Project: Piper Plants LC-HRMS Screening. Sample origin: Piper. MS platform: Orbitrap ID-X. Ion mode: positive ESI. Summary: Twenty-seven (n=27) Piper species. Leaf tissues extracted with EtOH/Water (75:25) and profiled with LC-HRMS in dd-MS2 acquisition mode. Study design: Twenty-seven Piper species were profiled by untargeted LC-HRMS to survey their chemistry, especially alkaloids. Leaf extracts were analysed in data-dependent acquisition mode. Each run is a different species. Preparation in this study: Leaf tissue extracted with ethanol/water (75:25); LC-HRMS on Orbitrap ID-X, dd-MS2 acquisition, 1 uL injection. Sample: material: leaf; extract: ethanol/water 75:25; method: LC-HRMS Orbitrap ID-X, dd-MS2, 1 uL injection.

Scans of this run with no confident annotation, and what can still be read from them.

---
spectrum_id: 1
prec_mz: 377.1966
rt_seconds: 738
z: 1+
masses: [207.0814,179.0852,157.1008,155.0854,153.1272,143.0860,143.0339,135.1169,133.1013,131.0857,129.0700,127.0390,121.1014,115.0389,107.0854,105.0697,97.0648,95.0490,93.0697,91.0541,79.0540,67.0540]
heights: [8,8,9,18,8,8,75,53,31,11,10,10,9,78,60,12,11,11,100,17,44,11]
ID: Tentative composition C21H29O6+. Confidence 0.57.
Annotated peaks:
  179.0852 C14H11+ loss of C7H18O6
  157.1008 C12H13+
  155.0854 C12H11+
  153.1272 C10H17O+
  143.0860 C11H11+
  143.0339 C6H7O4+
  135.1169 C10H15+
  133.1013 C10H13+
  131.0857 C10H11+
  129.0700 C10H9+
  127.0390 C6H7O3+
  121.1014 C9H13+
  115.0389 C5H7O3+
  107.0854 C8H11+
  105.0697 C8H9+
  97.0648 C6H9O+
  95.0490 C6H7O+
  93.0697 C7H9+
  91.0541 C7H7+
  79.0540 C6H7+
  67.0540 C5H7+

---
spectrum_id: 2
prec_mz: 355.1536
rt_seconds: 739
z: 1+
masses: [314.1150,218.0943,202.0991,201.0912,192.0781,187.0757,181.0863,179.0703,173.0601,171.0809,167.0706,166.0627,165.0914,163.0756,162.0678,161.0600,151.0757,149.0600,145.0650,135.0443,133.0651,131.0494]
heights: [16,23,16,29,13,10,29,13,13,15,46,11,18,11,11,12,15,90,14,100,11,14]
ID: Ion C21H23O5+, likely [M+H]+ of C21H22O5; structure open. Confidence 0.75.
Annotated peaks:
  314.1150 C18H18O5+•
  218.0943 C13H14O3+•
  202.0991 C13H14O2+•
  201.0912 C13H13O2+ loss of C8H10O3
  192.0781 C11H12O3+•
  187.0757 C12H11O2+ loss of C9H12O3
  181.0863 C10H13O3+ loss of C11H10O2
  179.0703 C10H11O3+ loss of C11H12O2
  173.0601 C11H9O2+ loss of C10H14O3
  171.0809 C12H11O+ loss of C9H12O4
  167.0706 C9H11O3+ loss of C12H12O2
  166.0627 C9H10O3+•
  165.0914 C10H13O2+ loss of C11H10O3
  163.0756 C10H11O2+ loss of C11H12O3
  162.0678 C10H10O2+•
  161.0600 C10H9O2+ loss of C11H14O3
  151.0757 C9H11O2+
  149.0600 C9H9O2+
  145.0650 C10H9O+
  135.0443 C8H7O2+
  133.0651 C9H9O+
  131.0494 C9H7O+

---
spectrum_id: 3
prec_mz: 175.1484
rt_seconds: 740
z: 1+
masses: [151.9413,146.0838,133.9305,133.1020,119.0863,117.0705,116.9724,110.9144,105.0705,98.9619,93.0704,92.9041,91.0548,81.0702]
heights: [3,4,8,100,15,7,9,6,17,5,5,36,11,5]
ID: Tentative composition C13H19+. This spectrum alone may not be enough to confirm it. Confidence 0.64.
Annotated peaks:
  133.1020 C10H13+ loss of C3H6
  119.0863 C9H11+ loss of C4H8
  117.0705 C9H9+ loss of C4H10
  105.0705 C8H9+ loss of C5H10
  93.0704 C7H9+ loss of C6H10
  91.0548 C7H7+ loss of C6H12
  81.0702 C6H9+ loss of C7H10

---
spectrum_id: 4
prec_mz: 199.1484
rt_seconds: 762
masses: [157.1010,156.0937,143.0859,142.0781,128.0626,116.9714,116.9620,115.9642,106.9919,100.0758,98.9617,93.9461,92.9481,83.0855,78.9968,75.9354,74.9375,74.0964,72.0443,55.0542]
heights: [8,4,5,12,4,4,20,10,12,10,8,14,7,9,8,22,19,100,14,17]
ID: Tentative composition C15H19+. This spectrum alone may not be enough to confirm it. Much of the strong signal is not assigned to this ion.

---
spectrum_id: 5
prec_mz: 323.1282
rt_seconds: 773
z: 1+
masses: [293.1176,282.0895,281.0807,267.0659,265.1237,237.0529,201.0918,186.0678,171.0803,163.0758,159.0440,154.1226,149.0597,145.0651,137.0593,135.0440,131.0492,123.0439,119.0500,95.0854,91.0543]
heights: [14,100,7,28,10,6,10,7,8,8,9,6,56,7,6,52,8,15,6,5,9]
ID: The ion is C20H19O4+. This ion alone may not settle the call. Confidence 0.95.
Annotated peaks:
  293.1176 C19H17O3+ loss of CH2O
  281.0807 C17H13O4+ loss of C3H6
  267.0659 C16H11O4+ loss of C4H8
  201.0918 C13H13O2+ loss of C7H6O2
  171.0803 C12H11O+ loss of C8H8O3
  163.0758 C10H11O2+ loss of C10H8O2
  159.0440 C10H7O2+ loss of C10H12O2
  149.0597 C9H9O2+ loss of C11H10O2
  145.0651 C10H9O+ loss of C10H10O3
  137.0593 C8H9O2+ loss of C12H10O2
  135.0440 C8H7O2+ loss of C12H12O2
  131.0492 C9H7O+ loss of C11H12O3
  123.0439 C7H7O2+
  119.0500 C8H7O+
  95.0854 C7H11+
  91.0543 C7H7+

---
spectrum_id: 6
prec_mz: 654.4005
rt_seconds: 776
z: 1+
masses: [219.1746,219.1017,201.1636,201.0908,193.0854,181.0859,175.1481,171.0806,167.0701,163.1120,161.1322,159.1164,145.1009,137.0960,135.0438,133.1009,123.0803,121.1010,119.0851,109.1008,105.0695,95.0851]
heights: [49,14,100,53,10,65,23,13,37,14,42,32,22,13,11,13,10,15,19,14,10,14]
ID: Tentative composition C38H56NO8+. Confidence 0.72.
Annotated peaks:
  219.1746 C15H23O+
  219.1017 C13H15O3+
  201.1636 C15H21+
  201.0908 C13H13O2+
  193.0854 C11H13O3+
  181.0859 C10H13O3+
  175.1481 C13H19+
  171.0806 C12H11O+
  167.0701 C9H11O3+
  163.1120 C11H15O+
  161.1322 C12H17+
  159.1164 C12H15+
  145.1009 C11H13+
  137.0960 C9H13O+
  135.0438 C8H7O2+
  133.1009 C10H13+
  123.0803 C8H11O+
  121.1010 C9H13+
  119.0851 C9H11+
  109.1008 C8H13+
  105.0695 C8H9+
  95.0851 C7H11+

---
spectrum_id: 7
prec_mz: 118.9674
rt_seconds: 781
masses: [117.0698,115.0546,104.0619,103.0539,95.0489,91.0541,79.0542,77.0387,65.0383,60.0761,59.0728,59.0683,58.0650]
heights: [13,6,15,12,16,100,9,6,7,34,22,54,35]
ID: Unknown.

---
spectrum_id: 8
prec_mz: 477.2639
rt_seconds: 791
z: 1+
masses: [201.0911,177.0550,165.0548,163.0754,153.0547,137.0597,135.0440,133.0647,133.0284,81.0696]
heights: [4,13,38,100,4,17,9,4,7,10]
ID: Tentative composition C30H37O5+. Confidence 0.89.
Annotated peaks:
  201.0911 C13H13O2+
  177.0550 C10H9O3+
  165.0548 C9H9O3+
  163.0754 C10H11O2+
  153.0547 C8H9O3+
  137.0597 C8H9O2+
  135.0440 C8H7O2+
  133.0647 C9H9O+
  133.0284 C8H5O2+
  81.0696 C6H9+

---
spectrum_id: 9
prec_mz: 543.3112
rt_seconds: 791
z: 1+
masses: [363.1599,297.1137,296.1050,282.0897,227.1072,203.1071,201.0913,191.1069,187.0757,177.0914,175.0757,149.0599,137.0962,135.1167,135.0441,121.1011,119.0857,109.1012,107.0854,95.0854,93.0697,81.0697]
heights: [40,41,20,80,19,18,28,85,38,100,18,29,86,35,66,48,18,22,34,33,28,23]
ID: Fragments with one fitting formula: 137.0962 C9H13O+, 135.1167 C10H15+, 121.1011 C9H13+, 119.0857 C9H11+, 109.1012 C8H13+, 107.0854 C8H11+, 95.0854 C7H11+, 93.0697 C7H9+, 81.0697 C6H9+.

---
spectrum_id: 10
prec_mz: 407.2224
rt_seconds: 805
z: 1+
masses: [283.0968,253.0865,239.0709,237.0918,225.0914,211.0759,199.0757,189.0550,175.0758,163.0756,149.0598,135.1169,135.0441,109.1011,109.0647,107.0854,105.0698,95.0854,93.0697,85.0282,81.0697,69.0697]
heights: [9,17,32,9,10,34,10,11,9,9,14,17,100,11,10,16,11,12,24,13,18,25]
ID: Fragments with one fitting formula: 135.1169 C10H15+, 109.1011 C8H13+, 109.0647 C7H9O+, 107.0854 C8H11+, 105.0698 C8H9+, 95.0854 C7H11+, 93.0697 C7H9+, 85.0282 C4H5O2+, 81.0697 C6H9+, 69.0697 C5H9+.

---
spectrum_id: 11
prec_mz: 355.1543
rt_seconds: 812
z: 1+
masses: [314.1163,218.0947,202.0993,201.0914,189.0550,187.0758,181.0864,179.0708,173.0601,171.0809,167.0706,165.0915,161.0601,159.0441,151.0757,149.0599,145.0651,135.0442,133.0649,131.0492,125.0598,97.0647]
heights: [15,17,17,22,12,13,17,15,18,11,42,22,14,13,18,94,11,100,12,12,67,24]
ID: Ion C21H23O5+, likely [M+H]+ of C21H22O5; structure open. Confidence 0.74.
Annotated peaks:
  202.0993 C13H14O2+•
  201.0914 C13H13O2+ loss of C8H10O3
  189.0550 C11H9O3+ loss of C10H14O2
  187.0758 C12H11O2+ loss of C9H12O3
  181.0864 C10H13O3+ loss of C11H10O2
  179.0708 C10H11O3+ loss of C11H12O2
  173.0601 C11H9O2+ loss of C10H14O3
  171.0809 C12H11O+ loss of C9H12O4
  167.0706 C9H11O3+ loss of C12H12O2
  165.0915 C10H13O2+ loss of C11H10O3
  161.0601 C10H9O2+ loss of C11H14O3
  159.0441 C10H7O2+ loss of C11H16O3
  151.0757 C9H11O2+
  149.0599 C9H9O2+
  145.0651 C10H9O+
  135.0442 C8H7O2+
  133.0649 C9H9O+
  131.0492 C9H7O+
  125.0598 C7H9O2+
  97.0647 C6H9O+

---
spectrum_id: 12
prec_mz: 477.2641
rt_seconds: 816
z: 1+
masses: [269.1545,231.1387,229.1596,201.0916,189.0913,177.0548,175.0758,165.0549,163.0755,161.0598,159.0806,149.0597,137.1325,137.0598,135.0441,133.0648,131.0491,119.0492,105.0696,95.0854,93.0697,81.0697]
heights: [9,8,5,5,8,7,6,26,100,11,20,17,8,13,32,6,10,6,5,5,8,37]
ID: Tentative composition C30H37O5+. Confidence 0.89.
Annotated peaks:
  231.1387 C15H19O2+
  201.0916 C13H13O2+
  189.0913 C12H13O2+
  177.0548 C10H9O3+
  175.0758 C11H11O2+
  165.0549 C9H9O3+
  163.0755 C10H11O2+
  161.0598 C10H9O2+
  159.0806 C11H11O+
  149.0597 C9H9O2+
  137.1325 C10H17+
  137.0598 C8H9O2+
  135.0441 C8H7O2+
  133.0648 C9H9O+
  131.0491 C9H7O+
  119.0492 C8H7O+
  105.0696 C8H9+
  95.0854 C7H11+
  93.0697 C7H9+
  81.0697 C6H9+

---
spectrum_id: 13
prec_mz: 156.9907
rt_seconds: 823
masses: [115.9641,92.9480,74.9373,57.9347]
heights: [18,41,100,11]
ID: Likely inorganic or metal-containing ion. Confidence 0.80.

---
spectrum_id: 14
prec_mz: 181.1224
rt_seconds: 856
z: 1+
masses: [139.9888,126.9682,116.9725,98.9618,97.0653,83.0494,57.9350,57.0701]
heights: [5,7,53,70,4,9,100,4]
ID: Tentative composition C11H17O2+. This spectrum alone may not be enough to confirm it. Much of the strong signal is not assigned to this ion.

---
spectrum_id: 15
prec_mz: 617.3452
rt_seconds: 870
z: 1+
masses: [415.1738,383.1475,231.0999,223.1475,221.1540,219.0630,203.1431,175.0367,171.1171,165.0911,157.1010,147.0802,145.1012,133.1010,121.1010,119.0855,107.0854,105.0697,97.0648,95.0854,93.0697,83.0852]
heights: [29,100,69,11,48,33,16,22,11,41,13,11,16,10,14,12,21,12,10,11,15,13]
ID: Fragments with one fitting formula: 171.1171 C13H15+, 165.0911 C10H13O2+, 157.1010 C12H13+, 145.1012 C11H13+, 133.1010 C10H13+, 121.1010 C9H13+, 119.0855 C9H11+, 107.0854 C8H11+, 105.0697 C8H9+, 97.0648 C6H9O+, 95.0854 C7H11+, 93.0697 C7H9+, 83.0852 C6H11+.

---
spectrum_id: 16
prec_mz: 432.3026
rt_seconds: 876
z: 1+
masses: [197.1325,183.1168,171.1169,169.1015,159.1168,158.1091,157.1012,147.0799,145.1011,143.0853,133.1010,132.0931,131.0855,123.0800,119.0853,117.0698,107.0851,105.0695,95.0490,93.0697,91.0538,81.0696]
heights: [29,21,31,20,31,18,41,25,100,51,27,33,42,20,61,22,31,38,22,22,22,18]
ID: Formula candidates: C26H43NO2P+ 0.11. Fragments with one fitting formula: 171.1169 C13H15+, 169.1015 C13H13+, 159.1168 C12H15+, 157.1012 C12H13+, 147.0799 C10H11O+, 145.1011 C11H13+, 143.0853 C11H11+, 133.1010 C10H13+, 131.0855 C10H11+, 123.0800 C8H11O+, 119.0853 C9H11+, 117.0698 C9H9+, 107.0851 C8H11+, 105.0695 C8H9+, 95.0490 C6H7O+, 93.0697 C7H9+, 91.0538 C7H7+, 81.0696 C6H9+. Commonly read as 91.0538 (benzyl or tropylium), though other structures fit.

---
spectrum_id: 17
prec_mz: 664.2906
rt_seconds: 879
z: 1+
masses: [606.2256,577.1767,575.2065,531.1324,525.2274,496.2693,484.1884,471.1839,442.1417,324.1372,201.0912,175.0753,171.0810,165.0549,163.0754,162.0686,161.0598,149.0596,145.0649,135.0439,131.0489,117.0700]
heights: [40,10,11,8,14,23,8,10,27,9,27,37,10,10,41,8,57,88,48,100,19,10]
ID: Formula candidates: C40H42NO8+ 0.53; C32H46N3O10S+ 0.10. Top candidate: [M+H]+ of C40H41NO8. Assuming C40H42NO8+: fragment formulas: 575.2065 C36H31O7+, 525.2274 C33H33O6+, 324.1372 C23H18NO+, 201.0912 C13H13O2+, 175.0753 C11H11O2+, 171.0810 C12H11O+, 165.0549 C9H9O3+, 163.0754 C10H11O2+, 161.0598 C10H9O2+, 149.0596 C9H9O2+, 145.0649 C10H9O+, 135.0439 C8H7O2+, 131.0489 C9H7O+, 117.0700 C9H9+.

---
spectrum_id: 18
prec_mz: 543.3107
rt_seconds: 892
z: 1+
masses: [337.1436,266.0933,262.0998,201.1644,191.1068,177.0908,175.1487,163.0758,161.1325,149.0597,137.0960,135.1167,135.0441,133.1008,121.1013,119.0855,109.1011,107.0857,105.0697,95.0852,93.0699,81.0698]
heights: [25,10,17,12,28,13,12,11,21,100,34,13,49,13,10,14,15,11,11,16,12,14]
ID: Fragments with one fitting formula: 161.1325 C12H17+, 137.0960 C9H13O+, 135.1167 C10H15+, 133.1008 C10H13+, 121.1013 C9H13+, 119.0855 C9H11+, 109.1011 C8H13+, 107.0857 C8H11+, 105.0697 C8H9+, 95.0852 C7H11+, 93.0699 C7H9+, 81.0698 C6H9+.

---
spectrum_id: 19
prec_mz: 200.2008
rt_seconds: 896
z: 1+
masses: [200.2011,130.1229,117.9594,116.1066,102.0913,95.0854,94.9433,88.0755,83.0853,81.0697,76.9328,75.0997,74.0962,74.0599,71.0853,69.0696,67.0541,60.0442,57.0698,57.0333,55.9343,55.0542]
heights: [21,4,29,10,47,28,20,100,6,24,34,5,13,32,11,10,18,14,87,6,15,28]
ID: Tentatively Dodecanamide, CCCCCCCCCCCC(N)=O or a related isomer (C12H25NO, [M+H]+). Class: Fatty Acyls. Confidence 0.51.
Chance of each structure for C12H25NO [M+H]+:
  Dodecanamide, CCCCCCCCCCCC(N)=O (0.42)
  not listed (0.58)
Annotated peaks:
  200.2011 C12H26NO+ precursor
  130.1229 C7H16NO+ loss of C5H10
  116.1066 C6H14NO+ loss of C6H12
  102.0913 C5H12NO+ loss of C7H14
  95.0854 C7H11+ loss of C5H15NO
  88.0755 C4H10NO+ loss of C8H16
  83.0853 C6H11+ loss of C6H15NO
  81.0697 C6H9+ loss of C6H17NO
  74.0962 C4H12N+ loss of C8H14O
  74.0599 C3H8NO+ loss of C9H18
  71.0853 C5H11+ loss of C7H15NO
  69.0696 C5H9+ loss of C7H17NO
  67.0541 C5H7+ loss of C7H19NO
  60.0442 C2H6NO+ loss of C10H20
  57.0698 C4H9+ loss of C8H17NO
  57.0333 C3H5O+ loss of C9H21N
  55.0542 C4H7+ loss of C8H19NO

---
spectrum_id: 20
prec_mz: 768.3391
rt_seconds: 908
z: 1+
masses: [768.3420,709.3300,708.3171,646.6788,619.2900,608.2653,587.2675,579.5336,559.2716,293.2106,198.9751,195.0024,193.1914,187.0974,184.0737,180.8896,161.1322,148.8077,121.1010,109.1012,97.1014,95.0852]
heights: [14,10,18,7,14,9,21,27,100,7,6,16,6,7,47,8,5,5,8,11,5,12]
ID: Losses from the precursor: C2H4O2 to 708.3171. Fragments with one fitting formula: 161.1322 C12H17+, 121.1010 C9H13+, 109.1012 C8H13+, 95.0852 C7H11+.

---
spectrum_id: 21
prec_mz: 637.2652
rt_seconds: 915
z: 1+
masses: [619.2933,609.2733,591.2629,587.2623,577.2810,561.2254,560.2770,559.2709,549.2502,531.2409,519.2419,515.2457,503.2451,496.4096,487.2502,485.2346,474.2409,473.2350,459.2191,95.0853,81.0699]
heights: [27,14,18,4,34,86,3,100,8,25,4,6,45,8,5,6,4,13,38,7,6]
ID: Fragments with one fitting formula: 95.0853 C7H11+, 81.0699 C6H9+.

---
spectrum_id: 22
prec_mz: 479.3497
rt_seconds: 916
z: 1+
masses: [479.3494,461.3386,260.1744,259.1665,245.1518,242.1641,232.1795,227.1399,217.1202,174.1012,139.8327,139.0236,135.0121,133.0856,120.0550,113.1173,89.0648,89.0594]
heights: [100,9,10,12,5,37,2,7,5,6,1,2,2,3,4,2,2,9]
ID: Tentative composition C30H48NaO3+. Confidence 0.73.
Annotated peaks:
  479.3494 C30H48NaO3+ precursor
  461.3386 C30H46NaO2+ loss of H2O
  259.1665 C15H24NaO2+
  245.1518 C14H22NaO2+
  242.1641 C15H23NaO+•
  227.1399 C14H20NaO+
  217.1202 C12H18NaO2+
